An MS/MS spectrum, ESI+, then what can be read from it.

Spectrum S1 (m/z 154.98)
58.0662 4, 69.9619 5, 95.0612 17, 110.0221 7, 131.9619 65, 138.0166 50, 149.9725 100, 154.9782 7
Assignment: Reads as inorganic or metal-containing ion. This scan alone may not settle the call. Estimated probability 0.78. Retention time: 751 s.

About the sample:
Organism: Avena barbata
MS platform: Q Exactive
Preparation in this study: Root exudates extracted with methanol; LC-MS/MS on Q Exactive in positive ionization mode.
Extract: methanol
Setting: hydroponic culture
Method: positive mode, MS/MS, Q Exactive
Material: root exudate
Time: 3 weeks
Study: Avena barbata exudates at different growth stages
Tags: Plant exudates, LCMS, Avena
Repository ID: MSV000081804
